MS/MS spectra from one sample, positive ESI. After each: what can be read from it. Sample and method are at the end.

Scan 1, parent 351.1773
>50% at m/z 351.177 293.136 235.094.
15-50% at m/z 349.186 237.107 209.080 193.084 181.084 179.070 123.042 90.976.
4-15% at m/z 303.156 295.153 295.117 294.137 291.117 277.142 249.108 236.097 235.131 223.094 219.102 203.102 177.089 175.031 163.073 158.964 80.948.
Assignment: C17H28NaO6+; most likely C17H28O6 as [M+Na]+. No structure assigned. Elutes at 10.6 min.
Fragment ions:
  351.177 C17H28NaO6+ (precursor)
  303.156 C16H24NaO4+ loss of CH4O2
  295.117 C13H20NaO6+ loss of C4H8
  249.108 C12H18NaO4+ loss of C5H10O2
  235.094 C11H16NaO4+ loss of C6H12O2
  223.094 C10H16NaO4+ loss of C7H12O2
  193.084 C9H14NaO3+ loss of C8H14O3
  179.070 C10H11O3+ loss of C7H17NaO3
  177.089 C9H14NaO2+ loss of C8H14O4
  163.073 C8H12NaO2+ loss of C9H16O4
  123.042 C5H8NaO2+

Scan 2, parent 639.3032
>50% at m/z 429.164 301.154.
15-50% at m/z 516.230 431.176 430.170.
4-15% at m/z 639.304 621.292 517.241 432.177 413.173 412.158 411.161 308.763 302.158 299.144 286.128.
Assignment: Formula candidates: C33H43N4O9+ (96% of fragment height). Losses from the precursor: H2O to 621.292. Elutes at 4.7 min.

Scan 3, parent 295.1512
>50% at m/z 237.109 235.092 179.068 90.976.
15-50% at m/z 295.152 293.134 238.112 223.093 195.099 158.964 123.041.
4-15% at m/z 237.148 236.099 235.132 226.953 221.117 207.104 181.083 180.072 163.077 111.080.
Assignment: Best ion formula, uncertain: C14H24NaO5+. Elutes at 11.9 min.
Fragment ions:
  295.152 C14H24NaO5+ (precursor)
  237.109 C11H18NaO4+ loss of C3H6O
  235.132 C12H20NaO3+ loss of C2H4O2
  235.092 C11H16NaO4+ loss of C3H8O
  223.093 C10H16NaO4+ loss of C4H8O
  221.117 C13H17O3+ loss of CH7NaO2
  195.099 C9H16NaO3+ loss of C5H8O2
  181.083 C8H14NaO3+ loss of C6H10O2
  179.068 C8H12NaO3+ loss of C6H12O2
  123.041 C5H8NaO2+ loss of C9H16O3
  111.080 C7H11O+ loss of C7H13NaO4

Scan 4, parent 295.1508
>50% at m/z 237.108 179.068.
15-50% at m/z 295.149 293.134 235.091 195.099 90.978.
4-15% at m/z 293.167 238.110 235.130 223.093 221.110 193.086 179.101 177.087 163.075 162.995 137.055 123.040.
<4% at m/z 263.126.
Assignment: Best ion formula, uncertain: C14H24NaO5+. Elutes at 10.8 min.
Fragment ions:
  295.149 C14H24NaO5+ (precursor)
  237.108 C11H18NaO4+ loss of C3H6O
  235.130 C12H20NaO3+ loss of C2H4O2
  223.093 C10H16NaO4+ loss of C4H8O
  195.099 C9H16NaO3+ loss of C5H8O2
  193.086 C11H13O3+ loss of C3H11NaO2
  179.068 C8H12NaO3+ loss of C6H12O2
  177.087 C9H14NaO2+ loss of C5H10O3
  90.978 C3NaO2+
Structure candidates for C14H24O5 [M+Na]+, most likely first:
  1,2-bis[(4S)-2,2-dimethyl-1,3-dioxolan-4-yl]but-3-en-2-ol, C=CC(O)(CC1COC(C)(C)O1)C1COC(C)(C)O1: 0.16
  not listed: 0.84

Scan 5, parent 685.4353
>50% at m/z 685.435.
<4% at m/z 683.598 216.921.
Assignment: The ion is C42H63NaO4P+. This ion alone may not settle the call. Elutes at 11.2 min.

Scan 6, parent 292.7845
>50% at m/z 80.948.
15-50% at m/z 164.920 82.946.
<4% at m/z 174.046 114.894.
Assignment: Likely inorganic or metal-containing ion. Elutes at 0.2 min.

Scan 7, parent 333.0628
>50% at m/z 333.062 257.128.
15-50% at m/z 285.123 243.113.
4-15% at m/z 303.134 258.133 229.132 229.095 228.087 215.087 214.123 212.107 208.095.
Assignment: The ion is C12H14N4NaO4S+. This ion alone may not settle the call. Some main peaks are unassigned, so the spectrum may be mixed. Elutes at 3.9 min.

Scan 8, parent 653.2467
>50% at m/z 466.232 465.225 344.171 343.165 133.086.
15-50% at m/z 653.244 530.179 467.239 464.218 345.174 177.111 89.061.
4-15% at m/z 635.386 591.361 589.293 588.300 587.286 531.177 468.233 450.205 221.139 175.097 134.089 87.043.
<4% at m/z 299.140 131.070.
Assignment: Formula candidates: C35H38N2NaO9+ (85% of fragment height). Small ions: 89.061 C4H9O2+, 87.043 C4H7O2+. Elutes at 3.5 min.

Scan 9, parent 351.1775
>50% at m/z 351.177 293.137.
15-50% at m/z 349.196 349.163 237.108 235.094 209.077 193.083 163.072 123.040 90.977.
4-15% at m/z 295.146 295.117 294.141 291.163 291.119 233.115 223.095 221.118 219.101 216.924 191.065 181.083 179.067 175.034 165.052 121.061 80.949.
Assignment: C17H28NaO6+; most likely C17H28O6 as [M+Na]+. No structure assigned. Elutes at 11.1 min.
Fragment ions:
  351.177 C17H28NaO6+ (precursor)
  295.117 C13H20NaO6+ loss of C4H8
  291.119 C14H20NaO5+ loss of C3H8O
  237.108 C11H18NaO4+ loss of C6H10O2
  235.094 C11H16NaO4+ loss of C6H12O2
  233.115 C12H18NaO3+ loss of C5H10O3
  221.118 C13H17O3+ loss of C4H11NaO3
  219.101 C11H16NaO3+ loss of C6H12O3
  209.077 C9H14NaO4+ loss of C8H14O2
  193.083 C9H14NaO3+ loss of C8H14O3
  181.083 C8H14NaO3+ loss of C9H14O3
  179.067 C8H12NaO3+ loss of C9H16O3
  165.052 C7H10NaO3+ loss of C10H18O3
  163.072 C8H12NaO2+ loss of C9H16O4
  123.040 C5H8NaO2+
  121.061 C6H10NaO+

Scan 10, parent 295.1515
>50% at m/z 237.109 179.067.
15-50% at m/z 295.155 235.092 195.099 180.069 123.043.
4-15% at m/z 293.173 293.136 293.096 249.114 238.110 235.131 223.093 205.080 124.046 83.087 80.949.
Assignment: Best ion formula, uncertain: C14H24NaO5+. Elutes at 10.3 min.
Fragment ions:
  295.155 C14H24NaO5+ (precursor)
  237.109 C11H18NaO4+ loss of C3H6O
  235.131 C12H20NaO3+ loss of C2H4O2
  235.092 C11H16NaO4+ loss of C3H8O
  223.093 C10H16NaO4+ loss of C4H8O
  195.099 C9H16NaO3+ loss of C5H8O2
  179.067 C8H12NaO3+ loss of C6H12O2
Structure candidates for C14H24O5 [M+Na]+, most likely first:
  1,2-bis[(4S)-2,2-dimethyl-1,3-dioxolan-4-yl]but-3-en-2-ol, C=CC(O)(CC1COC(C)(C)O1)C1COC(C)(C)O1: 0.16
  not listed: 0.84

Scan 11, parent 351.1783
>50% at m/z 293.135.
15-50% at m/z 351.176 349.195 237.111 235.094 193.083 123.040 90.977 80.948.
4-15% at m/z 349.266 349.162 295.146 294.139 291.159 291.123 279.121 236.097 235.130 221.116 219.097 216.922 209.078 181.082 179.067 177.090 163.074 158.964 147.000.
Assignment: C17H28NaO6+; most likely C17H28O6 as [M+Na]+. No structure assigned. Elutes at 11.6 min.
Fragment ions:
  351.176 C17H28NaO6+ (precursor)
  293.135 C14H22NaO5+ loss of C3H6O
  235.130 C12H20NaO3+ loss of C5H8O3
  235.094 C11H16NaO4+ loss of C6H12O2
  219.097 C11H16NaO3+ loss of C6H12O3
  209.078 C9H14NaO4+ loss of C8H14O2
  193.083 C9H14NaO3+ loss of C8H14O3
  181.082 C8H14NaO3+ loss of C9H14O3
  179.067 C8H12NaO3+ loss of C9H16O3
  163.074 C8H12NaO2+ loss of C9H16O4

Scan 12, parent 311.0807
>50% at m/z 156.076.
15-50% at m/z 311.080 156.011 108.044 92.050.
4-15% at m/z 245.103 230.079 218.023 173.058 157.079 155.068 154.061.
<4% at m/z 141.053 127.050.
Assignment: [M+H]+ of C12H14N4O4S, probably Sulfadimethoxine, COc1cc(NS(=O)(=O)c2ccc(N)cc2)nc(OC)n1. Likely class: Benzene and substituted derivatives. Elutes at 3.9 min.
Fragment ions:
  311.080 C12H15N4O4S+ (precursor)
  245.103 C12H13N4O2+ loss of H2O2S
  218.023 C6H8N3O4S+ loss of C6H7N
  156.076 C6H10N3O2+ loss of C6H5NO2S
  156.011 C6H6NO2S+ loss of C6H9N3O2
  154.061 C6H8N3O2+ loss of C6H7NO2S
  108.044 C6H6NO+
  92.050 C6H6N+
Structure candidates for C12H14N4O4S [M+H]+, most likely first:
  Sulfadimethoxine, COc1cc(NS(=O)(=O)c2ccc(N)cc2)nc(OC)n1: 0.79
  sulphamoprine, COc1cc(OC)nc(NS(=O)(=O)c2ccc(N)cc2)n1: 0.09
  Sulfadoxine, COc1ncnc(NS(=O)(=O)c2ccc(N)cc2)c1OC: 0.05
  not listed: 0.07

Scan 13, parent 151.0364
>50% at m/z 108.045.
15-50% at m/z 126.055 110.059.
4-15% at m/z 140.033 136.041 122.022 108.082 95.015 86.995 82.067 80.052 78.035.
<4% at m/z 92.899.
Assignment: No confident match or formula. Elutes at 0.5 min.

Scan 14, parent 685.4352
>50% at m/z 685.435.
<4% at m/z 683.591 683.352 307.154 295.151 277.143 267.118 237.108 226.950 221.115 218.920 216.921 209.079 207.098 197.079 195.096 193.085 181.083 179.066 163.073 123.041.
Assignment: Best ion formula, uncertain: C42H63NaO4P+. This ion alone may not settle the call. Elutes at 11.2 min.

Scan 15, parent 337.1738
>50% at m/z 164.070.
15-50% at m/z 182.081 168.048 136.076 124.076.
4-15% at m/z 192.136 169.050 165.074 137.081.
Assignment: Best ion formula, uncertain: C17H25N2O5+. Elutes at 3.5 min.
Fragment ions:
  182.081 C9H12NO3+ loss of C8H13NO2
  164.070 C9H10NO2+ loss of C8H15NO3
  136.076 C8H10NO+
  124.076 C7H10NO+

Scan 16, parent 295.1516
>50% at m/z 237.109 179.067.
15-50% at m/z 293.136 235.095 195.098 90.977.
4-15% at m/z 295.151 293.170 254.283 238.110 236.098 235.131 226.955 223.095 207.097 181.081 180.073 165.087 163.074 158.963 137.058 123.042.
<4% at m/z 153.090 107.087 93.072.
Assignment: Best ion formula, uncertain: C14H24NaO5+. Elutes at 11.4 min.
Fragment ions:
  295.151 C14H24NaO5+ (precursor)
  237.109 C11H18NaO4+ loss of C3H6O
  235.131 C12H20NaO3+ loss of C2H4O2
  235.095 C11H16NaO4+ loss of C3H8O
  195.098 C9H16NaO3+ loss of C5H8O2
  179.067 C8H12NaO3+ loss of C6H12O2
  163.074 C8H12NaO2+ loss of C6H12O3
  137.058 C6H10NaO2+ loss of C8H14O3
  123.042 C5H8NaO2+ loss of C9H16O3
Structure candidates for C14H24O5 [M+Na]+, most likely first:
  1,2-bis[(4S)-2,2-dimethyl-1,3-dioxolan-4-yl]but-3-en-2-ol, C=CC(O)(CC1COC(C)(C)O1)C1COC(C)(C)O1: 0.16
  not listed: 0.84

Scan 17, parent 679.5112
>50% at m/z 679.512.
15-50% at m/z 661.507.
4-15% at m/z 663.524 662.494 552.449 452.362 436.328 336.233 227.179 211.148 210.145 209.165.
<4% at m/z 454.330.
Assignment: Tentatively O=C1CCCCC(=O)NCCCCCCNC(=O)CCCCC(=O)NCCCCCCNC(=O)CCCCC(=O)NCCCCCCN1 (C36H66N6O6, [M+H]+). Elutes at 3.8 min.
Fragment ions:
  679.512 C36H67N6O6+ (precursor)
  661.507 C36H65N6O5+ loss of H2O
  454.330 C24H44N3O5+
  452.362 C24H46N5O3+
  436.328 C23H42N5O3+
  336.233 C23H30NO+
  227.179 C17H23+
  210.145 C7H20N3O4+
  209.165 C12H21N2O+
Structure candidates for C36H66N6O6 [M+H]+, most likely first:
  O=C1CCCCC(=O)NCCCCCCNC(=O)CCCCC(=O)NCCCCCCNC(=O)CCCCC(=O)NCCCCCCN1: 0.55
  not listed: 0.45

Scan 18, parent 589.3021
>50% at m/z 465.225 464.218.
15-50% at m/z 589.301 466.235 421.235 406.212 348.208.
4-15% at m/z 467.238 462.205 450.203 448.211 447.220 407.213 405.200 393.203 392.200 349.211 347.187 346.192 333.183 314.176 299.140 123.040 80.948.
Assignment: C33H41N4O6+; most likely C33H40N4O6 as [M+H]+. No structure assigned. Likely class: Tetrapyrroles and derivatives. Elutes at 4.6 min.
Fragment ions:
  589.301 C33H41N4O6+ (precursor)
  465.225 C28H33O6+ loss of C5H8N4
  448.211 C27H30NO5+ loss of C6H11N3O
  406.212 C24H28N3O3+ loss of C9H13NO3
  405.200 C21H29N2O6+ loss of C12H12N2
  348.208 C22H26N3O+
  346.192 C22H24N3O+
  314.176 C19H24NO3+
  123.040 C2H7N2O4+
Structure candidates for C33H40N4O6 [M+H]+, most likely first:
  CC=C1C(=CC2=NC(=Cc3[nH]c(CC4NC(=O)C(CC)=C4C)c(C)c3CCC(=O)O)C(CCC(=O)O)=C2C)NC(=O)C1C (in silico): 0.13
  not listed: 0.87

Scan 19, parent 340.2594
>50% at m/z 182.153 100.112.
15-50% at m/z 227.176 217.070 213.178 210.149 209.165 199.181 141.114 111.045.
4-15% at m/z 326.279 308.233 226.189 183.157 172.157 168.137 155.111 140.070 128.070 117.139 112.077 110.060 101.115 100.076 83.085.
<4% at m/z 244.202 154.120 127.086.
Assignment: Best ion formula, uncertain: C18H34N3O3+. Elutes at 3.8 min.
Fragment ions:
  308.233 C17H30N3O2+ loss of CH4O
  227.176 C12H23N2O2+ loss of C6H11NO
  226.189 C12H24N3O+ loss of C6H10O2
  210.149 C12H20NO2+ loss of C6H14N2O
  209.165 C12H21N2O+ loss of C6H13NO2
  199.181 C11H23N2O+ loss of C7H11NO2
  182.153 C11H20NO+ loss of C7H14N2O2
  168.137 C10H18NO+ loss of C8H16N2O2
  140.070 C7H10NO2+
  128.070 C6H10NO2+
  117.139 C6H17N2+
  112.077 C6H10NO+
  111.045 C6H7O2+
  110.060 C6H8NO+
  100.112 C6H14N+
  100.076 C5H10NO+
  83.085 C6H11+
Structure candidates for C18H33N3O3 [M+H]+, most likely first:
  O=C1CCCCCNC(=O)CCCCC(=O)NCCCCCCN1 (in silico): 0.23
  not listed: 0.77

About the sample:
Source given for the study: fish gut microbiome
Acquired on: maXis
Material: gut microbiome culture with seaweed
Method: maXis LC-MS/MS
Data set: Seaweed Digestion Cultures
